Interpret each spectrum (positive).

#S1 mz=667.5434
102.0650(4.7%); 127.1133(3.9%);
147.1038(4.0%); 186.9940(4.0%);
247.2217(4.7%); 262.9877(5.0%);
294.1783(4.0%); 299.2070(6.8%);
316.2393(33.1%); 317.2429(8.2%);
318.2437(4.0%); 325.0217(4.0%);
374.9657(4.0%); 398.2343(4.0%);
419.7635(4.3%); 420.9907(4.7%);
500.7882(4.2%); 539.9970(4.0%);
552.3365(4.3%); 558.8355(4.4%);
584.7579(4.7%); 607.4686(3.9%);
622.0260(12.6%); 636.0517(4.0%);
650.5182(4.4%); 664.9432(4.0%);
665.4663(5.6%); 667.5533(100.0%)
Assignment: Losses from the precursor: NH3 to 650.5182. Eluted at 416 s.

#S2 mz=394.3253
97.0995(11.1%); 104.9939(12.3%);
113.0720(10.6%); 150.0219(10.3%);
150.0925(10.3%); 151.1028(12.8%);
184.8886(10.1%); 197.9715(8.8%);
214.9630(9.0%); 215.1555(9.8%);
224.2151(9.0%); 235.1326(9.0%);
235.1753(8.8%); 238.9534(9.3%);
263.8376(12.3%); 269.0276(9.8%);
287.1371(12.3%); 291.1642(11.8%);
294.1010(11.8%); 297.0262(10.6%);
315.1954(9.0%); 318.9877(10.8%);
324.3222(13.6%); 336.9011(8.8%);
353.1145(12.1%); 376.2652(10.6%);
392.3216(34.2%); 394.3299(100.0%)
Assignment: Fragments with one fitting formula: 113.0720 C5H9N2O+, 97.0995 C7H13+. Eluted at 442 s.

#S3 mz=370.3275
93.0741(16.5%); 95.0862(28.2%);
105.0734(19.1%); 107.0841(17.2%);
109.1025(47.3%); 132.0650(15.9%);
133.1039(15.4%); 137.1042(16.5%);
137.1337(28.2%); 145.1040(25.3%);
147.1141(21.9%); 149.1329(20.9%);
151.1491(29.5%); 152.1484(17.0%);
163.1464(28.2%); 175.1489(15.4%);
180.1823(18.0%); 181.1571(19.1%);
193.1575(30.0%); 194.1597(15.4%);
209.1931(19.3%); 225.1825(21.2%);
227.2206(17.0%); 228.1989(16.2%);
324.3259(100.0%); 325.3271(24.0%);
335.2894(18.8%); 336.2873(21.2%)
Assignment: Tentative formulas, best first: C22H44NO3+, score 0.74. Top candidate: [M+H]+ of C22H43NO3. Under C22H44NO3+: fragments: 336.2873 C21H38NO2+, 324.3259 C21H42NO+, 225.1825 C14H25O2+, 193.1575 C13H21O+, 181.1571 C12H21O+, 175.1489 C13H19+, 163.1464 C12H19+, 151.1491 C11H19+, 149.1329 C11H17+, 137.1337 C10H17+, 132.0650 C5H10NO3+, 109.1025 C8H13+, 107.0841 C8H11+, 95.0862 C7H11+. Losses from the precursor: H2O + NH3 to 335.2894, CH2O2 to 324.3259. Eluted at 450 s.

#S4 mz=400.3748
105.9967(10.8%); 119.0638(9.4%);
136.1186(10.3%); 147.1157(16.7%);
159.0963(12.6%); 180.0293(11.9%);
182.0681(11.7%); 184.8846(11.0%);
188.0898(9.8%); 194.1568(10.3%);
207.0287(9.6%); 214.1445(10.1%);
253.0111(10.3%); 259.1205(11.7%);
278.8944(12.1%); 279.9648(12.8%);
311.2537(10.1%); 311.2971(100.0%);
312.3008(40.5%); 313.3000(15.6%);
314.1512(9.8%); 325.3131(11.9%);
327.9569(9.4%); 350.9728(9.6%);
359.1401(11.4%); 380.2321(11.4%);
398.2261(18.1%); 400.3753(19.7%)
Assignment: Ion formula probably C24H50NO3+. This spectrum alone may not be enough to confirm it. Eluted at 455 s.

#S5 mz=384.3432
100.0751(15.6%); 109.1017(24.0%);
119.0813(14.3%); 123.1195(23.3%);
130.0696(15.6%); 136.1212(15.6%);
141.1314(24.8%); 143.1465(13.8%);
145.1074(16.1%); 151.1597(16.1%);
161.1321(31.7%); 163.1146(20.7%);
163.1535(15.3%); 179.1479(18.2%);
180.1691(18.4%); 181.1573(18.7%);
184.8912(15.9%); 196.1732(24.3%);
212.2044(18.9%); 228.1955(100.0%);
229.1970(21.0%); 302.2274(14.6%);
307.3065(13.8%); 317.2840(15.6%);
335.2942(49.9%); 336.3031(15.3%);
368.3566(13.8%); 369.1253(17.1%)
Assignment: Tentative formulas, best first: C23H46NO3+, score 0.11. Fragments with one fitting formula: 163.1535 C6H19N4O+. Eluted at 504 s.

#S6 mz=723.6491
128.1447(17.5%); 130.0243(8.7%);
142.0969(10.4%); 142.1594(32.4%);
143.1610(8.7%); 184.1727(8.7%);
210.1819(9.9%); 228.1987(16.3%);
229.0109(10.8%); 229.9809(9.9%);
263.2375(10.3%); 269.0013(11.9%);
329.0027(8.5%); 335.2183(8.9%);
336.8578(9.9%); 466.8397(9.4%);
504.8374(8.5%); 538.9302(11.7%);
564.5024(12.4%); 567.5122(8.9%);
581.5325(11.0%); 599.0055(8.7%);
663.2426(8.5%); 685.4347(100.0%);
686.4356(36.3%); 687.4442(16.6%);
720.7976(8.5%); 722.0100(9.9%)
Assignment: Fragments with one fitting formula: 142.1594 C9H20N+, 128.1447 C8H18N+. Eluted at 508 s.

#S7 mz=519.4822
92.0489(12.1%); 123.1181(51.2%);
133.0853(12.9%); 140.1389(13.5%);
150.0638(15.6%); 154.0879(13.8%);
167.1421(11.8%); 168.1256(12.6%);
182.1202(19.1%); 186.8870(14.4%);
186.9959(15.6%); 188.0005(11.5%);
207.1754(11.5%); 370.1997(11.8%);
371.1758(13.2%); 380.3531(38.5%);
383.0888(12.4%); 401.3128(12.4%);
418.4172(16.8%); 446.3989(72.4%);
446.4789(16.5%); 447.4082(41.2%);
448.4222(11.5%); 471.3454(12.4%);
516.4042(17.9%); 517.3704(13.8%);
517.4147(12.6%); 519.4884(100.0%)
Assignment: Fragments with one fitting formula: 154.0879 C8H12NO2+, 123.1181 C9H15+. Eluted at 560 s.

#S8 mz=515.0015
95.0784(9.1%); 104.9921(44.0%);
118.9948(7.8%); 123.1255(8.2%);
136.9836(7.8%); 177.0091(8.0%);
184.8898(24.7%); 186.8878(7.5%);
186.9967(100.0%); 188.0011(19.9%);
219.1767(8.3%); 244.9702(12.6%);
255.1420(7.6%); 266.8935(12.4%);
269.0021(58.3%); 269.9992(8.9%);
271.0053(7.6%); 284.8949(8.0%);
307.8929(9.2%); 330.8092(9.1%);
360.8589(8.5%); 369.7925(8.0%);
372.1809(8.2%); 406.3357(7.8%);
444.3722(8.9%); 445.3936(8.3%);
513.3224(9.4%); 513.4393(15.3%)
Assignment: Tentative formulas, best first: C18H25BrKN2O4S2+, score 0.39. Eluted at 569 s.

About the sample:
Acquired on: impact
Study design: Marine sea surface water and sea spray aerosol samples were collected over a period of weeks in a mesocosm-type study (CAICE). Surface water was extracted on C18 or carbon (CARB) solid-phase filters and compared with aerosol samples by LC-MS.
This injection: material: sea surface water; method: injection 20 uL; extract: carbon solid-phase filter
Project: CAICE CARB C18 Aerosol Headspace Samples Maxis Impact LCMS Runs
